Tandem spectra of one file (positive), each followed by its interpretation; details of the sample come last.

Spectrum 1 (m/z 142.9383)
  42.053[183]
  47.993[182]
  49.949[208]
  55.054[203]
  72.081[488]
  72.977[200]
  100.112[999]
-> No annotation. The spectrum may be mixed. tR 11.5 min. Collision energy 50.

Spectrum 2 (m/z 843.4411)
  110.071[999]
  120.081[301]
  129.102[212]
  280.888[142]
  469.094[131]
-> By mass alone: 129.102 C6H13N2O+, 120.081 C8H10N+, 110.071 C5H8N3+. The spectrum may be mixed. tR 12.6 min. Collision energy 50.

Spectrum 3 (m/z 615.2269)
  227.137[310]
  239.106[978] [C16H15O2+]
  277.054[999]
  342.319[360]
  515.153[853] [C26H27O11+ (loss of C2H12O4)]
-> Best ion formula, uncertain: C28H39O15+. tR 9.8 min. Collision energy 50.

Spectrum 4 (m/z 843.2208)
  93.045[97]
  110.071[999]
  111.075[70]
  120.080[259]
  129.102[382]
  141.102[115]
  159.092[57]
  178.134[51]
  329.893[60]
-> By mass alone: 141.102 C7H13N2O+, 129.102 C6H13N2O+, 120.080 C8H10N+, 110.071 C5H8N3+, 93.045 C5H5N2+. The spectrum may be mixed. tR 13.9 min. Collision energy 50.

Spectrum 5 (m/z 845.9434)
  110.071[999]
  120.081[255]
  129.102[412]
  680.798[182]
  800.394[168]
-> By mass alone: 129.102 C6H13N2O+, 120.081 C8H10N+, 110.071 C5H8N3+. The spectrum may be mixed. tR 14.3 min. Collision energy 50.

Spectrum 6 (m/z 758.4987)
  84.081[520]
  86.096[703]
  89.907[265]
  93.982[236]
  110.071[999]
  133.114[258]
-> By mass alone: 110.071 C5H8N3+, 86.096 C5H12N+, 84.081 C5H10N+. The spectrum may be mixed. tR 14.1 min. Collision energy 50.

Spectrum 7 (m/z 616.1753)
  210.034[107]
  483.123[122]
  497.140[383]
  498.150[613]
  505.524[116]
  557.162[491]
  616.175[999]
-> Ranked ion formulas (unconfirmed): C24H36NNaO14P+ 0.23. tR 13.9 min. Collision energy 50.

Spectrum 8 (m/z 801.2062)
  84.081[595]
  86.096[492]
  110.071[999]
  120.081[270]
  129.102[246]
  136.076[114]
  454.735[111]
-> By mass alone: 136.076 C8H10NO+, 129.102 C6H13N2O+, 120.081 C8H10N+, 110.071 C5H8N3+, 86.096 C5H12N+, 84.081 C5H10N+. The spectrum may be mixed. tR 15.4 min. Collision energy 50.

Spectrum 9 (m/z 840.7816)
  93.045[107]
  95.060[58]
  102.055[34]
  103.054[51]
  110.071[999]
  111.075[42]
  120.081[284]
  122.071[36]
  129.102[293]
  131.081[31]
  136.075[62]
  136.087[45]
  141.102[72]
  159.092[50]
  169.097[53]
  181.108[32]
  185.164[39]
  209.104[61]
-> By mass alone: 169.097 C8H13N2O2+, 141.102 C7H13N2O+, 136.075 C8H10NO+, 129.102 C6H13N2O+, 120.081 C8H10N+, 110.071 C5H8N3+, 103.054 C8H7+, 95.060 C5H7N2+, 93.045 C5H5N2+. The spectrum may be mixed. tR 15.4 min. Collision energy 50.

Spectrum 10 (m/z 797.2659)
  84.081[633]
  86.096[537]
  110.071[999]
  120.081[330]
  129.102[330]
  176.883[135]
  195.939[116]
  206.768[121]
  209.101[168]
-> By mass alone: 129.102 C6H13N2O+, 120.081 C8H10N+, 110.071 C5H8N3+, 86.096 C5H12N+, 84.081 C5H10N+. The spectrum may be mixed. tR 12.2 min. Collision energy 50.

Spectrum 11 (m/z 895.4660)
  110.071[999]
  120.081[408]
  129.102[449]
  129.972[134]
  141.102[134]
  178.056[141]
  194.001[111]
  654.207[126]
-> By mass alone: 141.102 C7H13N2O+, 129.102 C6H13N2O+, 120.081 C8H10N+, 110.071 C5H8N3+. The spectrum may be mixed. tR 14.3 min. Collision energy 50.

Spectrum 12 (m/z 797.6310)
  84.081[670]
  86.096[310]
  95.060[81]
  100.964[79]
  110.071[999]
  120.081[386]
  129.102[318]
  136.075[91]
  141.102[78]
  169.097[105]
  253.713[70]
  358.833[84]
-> By mass alone: 169.097 C8H13N2O2+, 141.102 C7H13N2O+, 129.102 C6H13N2O+, 120.081 C8H10N+, 110.071 C5H8N3+, 86.096 C5H12N+, 84.081 C5H10N+. tR 12.9 min. Collision energy 50.

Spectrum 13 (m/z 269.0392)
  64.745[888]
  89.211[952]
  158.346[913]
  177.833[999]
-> The ion is C6H15NaO8P+. This ion alone may not settle the call. Some main peaks are unassigned, so the spectrum may be mixed. tR 10.5 min. Collision energy 50.

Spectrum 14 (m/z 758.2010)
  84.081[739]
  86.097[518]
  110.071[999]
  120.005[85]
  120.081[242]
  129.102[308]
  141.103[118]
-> By mass alone: 129.102 C6H13N2O+, 120.081 C8H10N+, 110.071 C5H8N3+, 86.097 C5H12N+, 84.081 C5H10N+. The spectrum may be mixed. tR 15.0 min. Collision energy 50.

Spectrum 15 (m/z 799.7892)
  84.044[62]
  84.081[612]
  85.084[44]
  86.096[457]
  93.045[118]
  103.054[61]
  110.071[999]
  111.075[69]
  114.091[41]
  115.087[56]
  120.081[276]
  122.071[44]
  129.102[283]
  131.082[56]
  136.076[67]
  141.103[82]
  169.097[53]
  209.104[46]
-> By mass alone: 169.097 C8H13N2O2+, 141.103 C7H13N2O+, 136.076 C8H10NO+, 131.082 C5H11N2O2+, 129.102 C6H13N2O+, 120.081 C8H10N+, 115.087 C5H11N2O+, 110.071 C5H8N3+, 103.054 C8H7+, 93.045 C5H5N2+, 86.096 C5H12N+, 84.081 C5H10N+, 84.044 C4H6NO+. The spectrum may be mixed. tR 15.2 min. Collision energy 50.

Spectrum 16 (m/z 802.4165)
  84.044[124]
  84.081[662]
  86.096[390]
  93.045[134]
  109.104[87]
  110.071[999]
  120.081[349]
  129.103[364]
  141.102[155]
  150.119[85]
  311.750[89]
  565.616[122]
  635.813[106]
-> By mass alone: 141.102 C7H13N2O+, 120.081 C8H10N+, 110.071 C5H8N3+, 86.096 C5H12N+, 84.081 C5H10N+, 84.044 C4H6NO+. The spectrum may be mixed. tR 15.1 min. Collision energy 50.

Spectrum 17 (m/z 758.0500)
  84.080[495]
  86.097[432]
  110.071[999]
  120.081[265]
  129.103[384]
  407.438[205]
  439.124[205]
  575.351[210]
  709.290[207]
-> By mass alone: 120.081 C8H10N+, 110.071 C5H8N3+, 86.097 C5H12N+, 84.080 C5H10N+. The spectrum may be mixed. tR 13.8 min. Collision energy 50.

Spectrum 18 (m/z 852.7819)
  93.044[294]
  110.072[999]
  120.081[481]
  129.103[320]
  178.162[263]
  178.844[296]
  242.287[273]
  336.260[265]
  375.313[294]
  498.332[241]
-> By mass alone: 110.072 C5H8N3+, 93.044 C5H5N2+. tR 14.6 min. Collision energy 50.

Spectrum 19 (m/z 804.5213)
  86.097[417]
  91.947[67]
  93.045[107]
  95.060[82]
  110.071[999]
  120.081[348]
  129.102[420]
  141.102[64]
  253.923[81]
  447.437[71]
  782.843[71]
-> By mass alone: 141.102 C7H13N2O+, 129.102 C6H13N2O+, 120.081 C8H10N+, 110.071 C5H8N3+, 95.060 C5H7N2+, 93.045 C5H5N2+, 86.097 C5H12N+. tR 15.4 min. Collision energy 50.

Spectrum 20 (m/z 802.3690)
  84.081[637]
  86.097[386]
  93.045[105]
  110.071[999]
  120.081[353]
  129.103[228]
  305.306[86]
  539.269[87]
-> By mass alone: 120.081 C8H10N+, 110.071 C5H8N3+, 93.045 C5H5N2+, 86.097 C5H12N+, 84.081 C5H10N+. tR 15.5 min. Collision energy 50.

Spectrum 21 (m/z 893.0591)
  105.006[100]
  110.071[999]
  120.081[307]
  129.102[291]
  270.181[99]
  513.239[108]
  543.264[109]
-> By mass alone: 129.102 C6H13N2O+, 110.071 C5H8N3+. The spectrum may be mixed. tR 13.3 min. Collision energy 50.

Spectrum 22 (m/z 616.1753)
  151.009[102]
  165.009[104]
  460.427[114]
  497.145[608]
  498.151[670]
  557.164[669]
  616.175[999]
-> Ranked ion formulas (unconfirmed): C35H29F3NO4S+ 0.18. tR 13.4 min. Collision energy 50.

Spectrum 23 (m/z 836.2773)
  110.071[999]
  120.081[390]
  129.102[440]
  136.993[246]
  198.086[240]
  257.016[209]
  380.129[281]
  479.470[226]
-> By mass alone: 129.102 C6H13N2O+, 120.081 C8H10N+, 110.071 C5H8N3+. The spectrum may be mixed. tR 14.6 min. Collision energy 50.

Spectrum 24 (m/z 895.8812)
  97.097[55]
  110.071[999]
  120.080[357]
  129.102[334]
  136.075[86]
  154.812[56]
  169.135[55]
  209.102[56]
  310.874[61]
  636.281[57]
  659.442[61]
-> By mass alone: 136.075 C8H10NO+, 129.102 C6H13N2O+, 120.080 C8H10N+, 110.071 C5H8N3+. tR 14.6 min. Collision energy 50.

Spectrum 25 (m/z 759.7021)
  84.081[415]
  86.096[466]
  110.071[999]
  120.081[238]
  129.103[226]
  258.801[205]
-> By mass alone: 120.081 C8H10N+, 110.071 C5H8N3+, 86.096 C5H12N+, 84.081 C5H10N+. tR 13.4 min. Collision energy 50.

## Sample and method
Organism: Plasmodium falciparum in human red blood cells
Acquired on: Thermo Orbitrap Exploris 240
Material: red blood cells
Health: infected
Strain: PfD7-GFP
Time: 12 h
Treatment: vehicle (DMSO)
Run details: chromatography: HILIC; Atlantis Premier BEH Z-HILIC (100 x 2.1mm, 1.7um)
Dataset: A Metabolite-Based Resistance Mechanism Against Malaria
